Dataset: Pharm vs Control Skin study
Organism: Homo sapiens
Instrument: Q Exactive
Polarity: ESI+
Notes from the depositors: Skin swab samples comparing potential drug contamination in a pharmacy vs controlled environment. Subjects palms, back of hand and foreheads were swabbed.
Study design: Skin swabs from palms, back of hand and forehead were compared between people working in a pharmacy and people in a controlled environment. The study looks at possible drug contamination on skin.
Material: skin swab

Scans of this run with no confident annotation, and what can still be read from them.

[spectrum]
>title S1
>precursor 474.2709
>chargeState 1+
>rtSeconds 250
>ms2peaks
83.0857 <18> (C6H11+)
107.0856 <13> (C8H11+)
135.1168 <18> (C10H15+)
163.1114 <31> (C11H15O+)
175.0962 <16> (C8H15O4+)
213.1124 <100> (C11H17O4+)
227.1279 <77> (C12H19O4+)
231.1232 <35> (C11H19O5+)
245.1390 <17> (C12H21O5+)
439.2324 <31> (C23H35O8+ (H2O + NH3 lost))
Result: Tentative composition C23H40NO9+. Another ion of the same compound would help confirm this. Estimated probability 0.66.

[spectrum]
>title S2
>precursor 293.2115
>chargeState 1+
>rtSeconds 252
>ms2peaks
93.0700 <25> (C7H9+)
95.0856 <16> (C7H11+)
99.0441 <17> (C5H7O2+)
123.0802 <22> (C8H11O+)
141.0701 <99> (C11H9+)
142.0735 <100>
149.0966 <19> (C10H13O+)
151.1119 <16> (C10H15O+)
275.2010 <25> (C18H27O2+ (H2O lost))
293.2104 <38> (C18H29O3+ precursor)
Result: Ion formula C18H29O3+; adduct and structure open. Estimated probability 1.00.

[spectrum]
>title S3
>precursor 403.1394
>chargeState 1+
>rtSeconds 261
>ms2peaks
65.0487 <5>
93.0698 <6> (C7H9+)
99.0442 <6> (C5H7O2+)
109.0649 <6> (C7H9O+)
135.0813 <5> (C9H11O+)
241.0794 <5>
252.7267 <5>
373.0929 <68> (C19H17O8+ (C2H6 lost))
388.1157 <20> (C20H20O8+•)
403.1393 <100> (C21H23O8+ precursor)
Result: Ion C21H23O8+, likely [M+H]+ of C21H22O8; structure open. Likely class: Flavonoids. Estimated probability 0.73.
Candidates for C21H22O8 [M+H]+, with the chance of each: Nobiletin, COc1ccc(-c2cc(=O)c3c(OC)c(OC)c(OC)c(OC)c3o2)cc1OC (0.15); COc1ccc(OC)c(-c2cc(=O)c3c(OC)c(OC)c(OC)c(OC)c3o2)c1 (0.11); something else (0.74)

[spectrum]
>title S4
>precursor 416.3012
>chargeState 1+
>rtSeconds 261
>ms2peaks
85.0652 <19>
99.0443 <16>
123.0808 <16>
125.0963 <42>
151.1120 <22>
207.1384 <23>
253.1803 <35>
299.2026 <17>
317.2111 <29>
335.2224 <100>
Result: Ranked ion formulas (unconfirmed): C22H42NO6+ (77% of fragment height). If C22H42NO6+: main product ions: 335.2224 C20H31O4+, 317.2111 C20H29O3+, 253.1803 C15H25O3+, 207.1384 C13H19O2+, 151.1120 C10H15O+, 125.0963 C8H13O+, 123.0808 C8H11O+, 99.0443 C5H7O2+, 85.0652 C5H9O+.

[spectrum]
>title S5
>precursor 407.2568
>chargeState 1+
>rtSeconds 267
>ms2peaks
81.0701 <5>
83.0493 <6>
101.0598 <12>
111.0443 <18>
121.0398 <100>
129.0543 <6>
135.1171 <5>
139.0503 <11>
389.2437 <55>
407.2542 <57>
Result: By mass alone: 139.0503 C6H7N2O2+, 129.0543 C6H9O3+, 111.0443 C6H7O2+, 101.0598 C5H9O2+, 83.0493 C5H7O+, 81.0701 C6H9+.

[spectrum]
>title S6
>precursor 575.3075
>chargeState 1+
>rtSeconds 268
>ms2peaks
69.0703 <13> (C5H9+)
83.0859 <19> (C6H11+)
97.1014 <33> (C7H13+)
125.0967 <48> (C8H13O+)
143.0708 <19> (C7H11O3+)
189.1120 <36> (C9H17O4+)
199.0965 <21> (C10H15O4+)
213.1132 <14> (C11H17O4+)
227.1279 <100> (C12H19O4+)
387.2019 <26> (C19H31O8+)
Result: Tentative composition C28H47O12+.

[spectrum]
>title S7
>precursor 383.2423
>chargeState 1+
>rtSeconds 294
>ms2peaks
67.0547 <19> (C5H7+)
79.0546 <14> (C6H7+)
93.0700 <15> (C7H9+)
107.0857 <24> (C8H11+)
109.1014 <18> (C8H13+)
125.0964 <18> (C8H13O+)
165.0913 <43> (C10H13O2+)
171.1022 <25> (C9H15O3+)
245.1904 <15> (C17H25O+)
291.1959 <100> (C18H27O3+ (C3H8O3 lost))
Result: Tentative composition C21H35O6+. Another ion of the same compound would help confirm this. Estimated probability 0.61.

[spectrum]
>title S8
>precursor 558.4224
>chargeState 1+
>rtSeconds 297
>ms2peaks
57.0706 <9> (C4H9+)
71.0861 <26> (C5H11+)
73.0654 <8> (C4H9O+)
85.1016 <14> (C6H13+)
89.0598 <100> (C4H9O2+)
117.0913 <8> (C6H13O2+)
133.0861 <38> (C6H13O3+)
177.1132 <9> (C8H17O4+)
448.1256 <8>
482.0802 <8>
Result: Tentatively CCCCCCCCCOCCOCCOCCOCCOCCOCCOCCOCCOCCO (C27H56O10, [M+NH4]+). Likely class: Organooxygen compounds. Estimated probability 0.54.
Candidates for C27H56O10 [M+NH4]+, with the chance of each: CCCCCCCCCOCCOCCOCCOCCOCCOCCOCCOCCOCCO (0.54); something else (0.46)
